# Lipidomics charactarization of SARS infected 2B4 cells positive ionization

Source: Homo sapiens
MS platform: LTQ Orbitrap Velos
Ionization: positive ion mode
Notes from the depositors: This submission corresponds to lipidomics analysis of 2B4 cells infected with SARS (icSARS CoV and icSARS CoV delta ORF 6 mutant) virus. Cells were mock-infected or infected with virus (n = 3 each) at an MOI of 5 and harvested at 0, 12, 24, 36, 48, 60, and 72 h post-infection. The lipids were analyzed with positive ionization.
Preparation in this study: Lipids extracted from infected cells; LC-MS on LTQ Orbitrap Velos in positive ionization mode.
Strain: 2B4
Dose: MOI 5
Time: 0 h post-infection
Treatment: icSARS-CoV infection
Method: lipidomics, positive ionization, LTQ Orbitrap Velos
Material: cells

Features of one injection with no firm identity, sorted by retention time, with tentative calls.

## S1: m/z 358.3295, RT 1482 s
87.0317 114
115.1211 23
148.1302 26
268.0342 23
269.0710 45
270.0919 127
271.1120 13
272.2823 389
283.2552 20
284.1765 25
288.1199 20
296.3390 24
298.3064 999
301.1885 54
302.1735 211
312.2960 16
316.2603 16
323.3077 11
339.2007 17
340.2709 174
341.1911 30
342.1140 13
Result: Ion formula probably C21H44NO3+. A better scan would help confirm this. Much of the strong signal is not assigned to this ion.

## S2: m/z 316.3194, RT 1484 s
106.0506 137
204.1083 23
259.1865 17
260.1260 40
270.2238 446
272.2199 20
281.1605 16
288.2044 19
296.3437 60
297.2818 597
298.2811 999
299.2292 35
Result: Ion formula probably C19H42NO2+.

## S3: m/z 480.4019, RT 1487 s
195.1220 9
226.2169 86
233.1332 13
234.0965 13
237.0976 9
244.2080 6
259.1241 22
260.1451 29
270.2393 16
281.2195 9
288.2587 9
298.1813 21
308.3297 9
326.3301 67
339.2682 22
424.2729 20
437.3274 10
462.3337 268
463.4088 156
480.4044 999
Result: Ion formula probably C29H54NO4+. A better scan would help confirm this.

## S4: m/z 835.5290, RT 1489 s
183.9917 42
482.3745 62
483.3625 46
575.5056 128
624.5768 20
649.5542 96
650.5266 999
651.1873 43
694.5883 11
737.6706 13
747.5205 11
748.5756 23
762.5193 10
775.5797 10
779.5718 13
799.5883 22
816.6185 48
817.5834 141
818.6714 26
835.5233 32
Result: Ion formula probably C43H80O13P+. A better scan would help confirm this. (p = 0.72)

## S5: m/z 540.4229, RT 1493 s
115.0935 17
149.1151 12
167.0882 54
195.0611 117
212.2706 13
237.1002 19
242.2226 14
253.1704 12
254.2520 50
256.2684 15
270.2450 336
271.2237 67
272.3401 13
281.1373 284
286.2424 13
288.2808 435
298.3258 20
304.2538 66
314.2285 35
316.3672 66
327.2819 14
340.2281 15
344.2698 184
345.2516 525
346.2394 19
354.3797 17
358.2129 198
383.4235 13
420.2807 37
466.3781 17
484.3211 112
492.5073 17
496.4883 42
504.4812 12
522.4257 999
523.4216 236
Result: Ion formula probably C31H58NO6+.

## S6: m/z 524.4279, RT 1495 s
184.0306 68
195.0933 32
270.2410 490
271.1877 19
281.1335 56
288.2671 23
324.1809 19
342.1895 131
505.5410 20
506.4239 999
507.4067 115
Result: Ion formula probably C31H58NO5+. A better scan would help confirm this.

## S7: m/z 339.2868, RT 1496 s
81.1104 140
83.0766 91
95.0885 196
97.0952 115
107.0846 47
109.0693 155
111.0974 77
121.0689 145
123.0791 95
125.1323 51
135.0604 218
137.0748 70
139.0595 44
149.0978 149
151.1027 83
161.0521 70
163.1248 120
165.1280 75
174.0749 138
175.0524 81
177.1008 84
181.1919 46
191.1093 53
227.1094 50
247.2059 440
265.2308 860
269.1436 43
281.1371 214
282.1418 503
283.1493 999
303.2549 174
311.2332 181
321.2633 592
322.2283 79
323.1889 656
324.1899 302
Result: Ion formula probably C21H39O3+. A better scan would help confirm this. Much of the strong signal is not assigned to this ion.

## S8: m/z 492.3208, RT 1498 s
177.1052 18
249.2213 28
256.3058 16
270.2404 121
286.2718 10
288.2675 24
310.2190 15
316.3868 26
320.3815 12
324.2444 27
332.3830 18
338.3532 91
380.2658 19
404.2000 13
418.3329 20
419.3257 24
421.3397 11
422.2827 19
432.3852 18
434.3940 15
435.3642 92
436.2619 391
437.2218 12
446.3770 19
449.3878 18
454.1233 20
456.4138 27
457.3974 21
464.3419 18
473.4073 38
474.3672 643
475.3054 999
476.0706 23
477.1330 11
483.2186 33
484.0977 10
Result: Ion formula probably C28H47NO4P+. This ion alone may not settle the call. Much of the strong signal is not assigned to this ion.

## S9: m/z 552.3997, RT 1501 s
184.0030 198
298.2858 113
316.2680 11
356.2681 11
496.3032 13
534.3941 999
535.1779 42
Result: Composition C28H59NO7P+; not identified further. A better scan would help confirm this.

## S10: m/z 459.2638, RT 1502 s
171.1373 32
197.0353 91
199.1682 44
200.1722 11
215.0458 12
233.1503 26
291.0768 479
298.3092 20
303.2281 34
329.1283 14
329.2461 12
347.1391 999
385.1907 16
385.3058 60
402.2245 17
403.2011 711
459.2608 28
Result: Ion formula probably C27H40O4P+. (p = 0.54).
Peak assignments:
459.2608: C27H40O4P+ precursor
403.2011: C23H32O4P+
347.1391: C19H24O4P+
291.0768: C15H16O4P+
197.0353: C9H10O3P+

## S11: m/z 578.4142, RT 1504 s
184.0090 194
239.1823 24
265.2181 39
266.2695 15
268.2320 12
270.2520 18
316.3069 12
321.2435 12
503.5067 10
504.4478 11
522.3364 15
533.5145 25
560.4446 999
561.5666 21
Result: Composition C30H61NO7P+; not identified further. A better scan would help confirm this. Much of the strong signal is not assigned to this ion.

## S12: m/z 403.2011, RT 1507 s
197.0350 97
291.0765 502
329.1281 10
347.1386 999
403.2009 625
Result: Ion formula probably C23H32O4P+. (p = 0.60).
Structure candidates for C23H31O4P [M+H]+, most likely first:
Cc1cc2c(c(C(C)(C)C)c1)OP(=O)(O)Oc1c(cc(C)cc1C(C)(C)C)C2 0.31
other 0.69
Peak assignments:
403.2009: C23H32O4P+ precursor
347.1386: C19H24O4P+
291.0765: C15H16O4P+
197.0350: C9H10O3P+

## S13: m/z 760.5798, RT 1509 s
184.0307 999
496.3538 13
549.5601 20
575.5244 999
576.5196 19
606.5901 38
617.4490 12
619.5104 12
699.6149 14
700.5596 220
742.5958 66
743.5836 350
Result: Ion formula probably C42H83NO8P+. A better scan would help confirm this. (p = 0.73).
Peak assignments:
700.5596: C40H79NO6P+

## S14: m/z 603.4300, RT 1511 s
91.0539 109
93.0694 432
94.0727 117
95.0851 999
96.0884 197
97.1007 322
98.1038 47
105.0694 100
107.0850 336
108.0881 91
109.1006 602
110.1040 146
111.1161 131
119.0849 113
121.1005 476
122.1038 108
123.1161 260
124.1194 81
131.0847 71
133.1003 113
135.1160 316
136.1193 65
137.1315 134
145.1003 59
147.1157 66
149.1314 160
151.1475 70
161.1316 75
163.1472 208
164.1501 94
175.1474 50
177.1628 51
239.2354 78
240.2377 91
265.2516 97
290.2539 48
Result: Small ions: 163.1472 C12H19+, 161.1316 C12H17+, 151.1475 C11H19+, 149.1314 C11H17+, 147.1157 C11H15+, 145.1003 C11H13+, 137.1315 C10H17+, 135.1160 C10H15+, 133.1003 C10H13+, 131.0847 C10H11+, 123.1161 C9H15+, 121.1005 C9H13+, 119.0849 C9H11+, 111.1161 C8H15+, 109.1006 C8H13+, 107.0850 C8H11+, 105.0694 C8H9+, 97.1007 C7H13+, 95.0851 C7H11+, 93.0694 C7H9+, 91.0539 C7H7+.

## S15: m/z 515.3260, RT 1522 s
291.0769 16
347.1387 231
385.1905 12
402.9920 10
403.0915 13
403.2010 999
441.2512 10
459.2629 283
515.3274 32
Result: Likely formula C31H47O4P ([M+H]+, ion C31H48O4P+). (p = 0.85).
Peak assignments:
515.3274: C31H48O4P+ precursor
459.2629: C27H40O4P+
403.2010: C23H32O4P+
347.1387: C19H24O4P+

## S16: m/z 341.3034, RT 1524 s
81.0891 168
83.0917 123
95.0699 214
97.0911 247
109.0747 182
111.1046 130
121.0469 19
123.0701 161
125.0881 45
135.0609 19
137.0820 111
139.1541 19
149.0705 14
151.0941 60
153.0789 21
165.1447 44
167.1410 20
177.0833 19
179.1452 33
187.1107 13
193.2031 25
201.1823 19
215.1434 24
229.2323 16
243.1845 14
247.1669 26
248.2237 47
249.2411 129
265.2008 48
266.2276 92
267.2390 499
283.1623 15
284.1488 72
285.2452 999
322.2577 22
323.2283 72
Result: Ion formula probably C21H41O3+. A better scan would help confirm this.
